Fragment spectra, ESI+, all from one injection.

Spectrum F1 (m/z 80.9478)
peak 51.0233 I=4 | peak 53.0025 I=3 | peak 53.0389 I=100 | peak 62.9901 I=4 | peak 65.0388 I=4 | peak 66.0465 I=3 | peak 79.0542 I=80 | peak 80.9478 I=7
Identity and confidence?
Unknown. RT = 102 s

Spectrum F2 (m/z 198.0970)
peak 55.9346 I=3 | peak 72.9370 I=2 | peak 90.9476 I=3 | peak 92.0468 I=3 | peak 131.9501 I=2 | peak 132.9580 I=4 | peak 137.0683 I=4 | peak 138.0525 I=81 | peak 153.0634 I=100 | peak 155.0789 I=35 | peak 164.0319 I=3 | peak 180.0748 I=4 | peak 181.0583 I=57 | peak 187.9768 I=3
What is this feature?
Ion formula probably C6H16NO6+. Another ion of the same compound would help confirm this. (p = 0.77). RT = 98 s

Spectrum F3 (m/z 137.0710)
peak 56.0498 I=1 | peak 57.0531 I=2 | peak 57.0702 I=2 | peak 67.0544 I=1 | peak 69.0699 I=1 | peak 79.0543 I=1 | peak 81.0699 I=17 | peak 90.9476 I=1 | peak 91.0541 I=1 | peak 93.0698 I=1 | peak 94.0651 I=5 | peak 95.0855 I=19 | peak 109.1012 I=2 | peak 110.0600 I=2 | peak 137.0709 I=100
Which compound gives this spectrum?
Fragments: 110.0600 C6H8NO+, 94.0651 C6H8N+, 81.0699 C6H9+, 69.0699 C5H9+, 67.0544 C5H7+, 56.0498 C3H6N+. Composition C7H9N2O+; not identified further. RT = 102 s

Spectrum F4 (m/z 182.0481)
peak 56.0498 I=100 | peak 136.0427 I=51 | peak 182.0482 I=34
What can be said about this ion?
Fragments: 136.0427 C4H10NO2S+, 56.0498 C3H6N+. [M+H]+ of C5H11NO4S; probably methionine sulfone, CS(=O)(=O)CCC(N)C(=O)O or a near isomer. (p = 0.72). RT = 101 s.
Possible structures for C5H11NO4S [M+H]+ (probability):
  0.47 methionine sulfone, CS(=O)(=O)CCC(N)C(=O)O
  0.53 other

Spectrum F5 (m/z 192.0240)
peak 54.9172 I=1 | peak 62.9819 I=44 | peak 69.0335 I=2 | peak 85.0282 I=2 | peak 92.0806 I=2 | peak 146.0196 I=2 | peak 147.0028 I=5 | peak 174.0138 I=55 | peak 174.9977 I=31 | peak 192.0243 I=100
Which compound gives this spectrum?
Mass differences fit NH3 to 174.9977, H2O to 174.0138, C5H7NO3 to 62.9819. RT = 102 s

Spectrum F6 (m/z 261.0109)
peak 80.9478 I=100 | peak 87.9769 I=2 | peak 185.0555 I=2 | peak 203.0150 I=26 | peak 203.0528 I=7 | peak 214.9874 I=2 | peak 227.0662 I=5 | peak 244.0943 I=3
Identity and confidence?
Reads as inorganic or metal-containing ion. (p = 0.80). RT = 102 s

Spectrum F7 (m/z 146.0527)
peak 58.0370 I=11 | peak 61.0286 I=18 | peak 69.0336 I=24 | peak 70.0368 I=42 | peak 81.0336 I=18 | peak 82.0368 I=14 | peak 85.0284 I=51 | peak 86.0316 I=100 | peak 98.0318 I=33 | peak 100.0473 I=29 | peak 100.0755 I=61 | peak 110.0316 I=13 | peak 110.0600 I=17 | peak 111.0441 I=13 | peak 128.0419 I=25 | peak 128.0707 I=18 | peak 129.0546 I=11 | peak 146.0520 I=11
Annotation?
Composition C6H9O4+; not identified further. The selected precursor is its M+1 isotope peak. RT = 97 s

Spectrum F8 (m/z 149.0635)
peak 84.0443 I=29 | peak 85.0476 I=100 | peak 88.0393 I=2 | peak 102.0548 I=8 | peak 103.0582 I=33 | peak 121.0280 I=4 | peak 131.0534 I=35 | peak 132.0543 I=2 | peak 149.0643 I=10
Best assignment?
Composition C5H10NO4+; not identified further. The selected precursor is its M+1 isotope peak. RT = 96 s

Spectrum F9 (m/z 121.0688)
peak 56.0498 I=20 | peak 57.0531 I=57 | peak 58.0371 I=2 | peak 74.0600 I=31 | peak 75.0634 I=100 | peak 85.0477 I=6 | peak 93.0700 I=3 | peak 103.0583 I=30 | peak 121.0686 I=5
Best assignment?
Composition C4H10NO3+; not identified further. The selected precursor is its M+1 isotope peak. RT = 96 s

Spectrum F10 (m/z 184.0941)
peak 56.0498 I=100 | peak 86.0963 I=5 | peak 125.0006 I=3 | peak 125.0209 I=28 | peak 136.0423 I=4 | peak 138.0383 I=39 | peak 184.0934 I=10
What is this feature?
Ion formula probably C7H15NNaO3+. Another ion of the same compound would help confirm this. (p = 0.88). RT = 102 s

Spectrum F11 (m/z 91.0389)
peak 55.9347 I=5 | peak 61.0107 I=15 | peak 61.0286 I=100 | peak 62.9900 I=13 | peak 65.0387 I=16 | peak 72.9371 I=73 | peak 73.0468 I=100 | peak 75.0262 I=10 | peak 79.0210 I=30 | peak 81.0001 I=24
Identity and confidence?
Likely formula C3H6O3 ([M+H]+, ion C3H7O3+). RT = 100 s

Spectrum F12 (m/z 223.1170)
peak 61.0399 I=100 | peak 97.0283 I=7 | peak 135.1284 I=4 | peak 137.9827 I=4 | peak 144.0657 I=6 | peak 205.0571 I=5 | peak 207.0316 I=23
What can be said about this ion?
Reads as siloxane background ion. This scan alone may not settle the call. (p = 0.93). RT = 98 s

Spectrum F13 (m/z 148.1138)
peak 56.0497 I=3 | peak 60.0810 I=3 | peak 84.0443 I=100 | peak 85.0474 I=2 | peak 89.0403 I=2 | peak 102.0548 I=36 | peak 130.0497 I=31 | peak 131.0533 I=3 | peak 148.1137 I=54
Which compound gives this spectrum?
Unassigned. RT = 95 s

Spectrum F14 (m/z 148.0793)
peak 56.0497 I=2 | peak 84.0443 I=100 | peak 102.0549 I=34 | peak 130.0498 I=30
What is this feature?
[M+H]+ of C5H10N2O3, probably Glutamine, NC(=O)CCC(N)C(=O)O. Likely class: Carboxylic acids and derivatives. The selected precursor is its M+1 isotope peak. (p = 0.83). RT = 97 s

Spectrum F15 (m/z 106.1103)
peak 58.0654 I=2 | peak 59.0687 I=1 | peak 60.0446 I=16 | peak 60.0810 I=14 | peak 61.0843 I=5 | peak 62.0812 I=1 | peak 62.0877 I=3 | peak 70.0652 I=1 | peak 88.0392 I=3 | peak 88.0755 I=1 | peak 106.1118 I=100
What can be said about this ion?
Fragments with one fitting formula: 60.0810 C3H10N+. RT = 96 s

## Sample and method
Species: Homo sapiens
Preparation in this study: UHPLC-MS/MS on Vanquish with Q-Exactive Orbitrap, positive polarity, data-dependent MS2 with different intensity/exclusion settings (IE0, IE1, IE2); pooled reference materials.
Material: serum
Method: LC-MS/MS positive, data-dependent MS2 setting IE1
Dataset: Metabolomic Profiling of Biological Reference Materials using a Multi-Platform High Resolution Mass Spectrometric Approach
Tags: Metabolomics, Biofluid
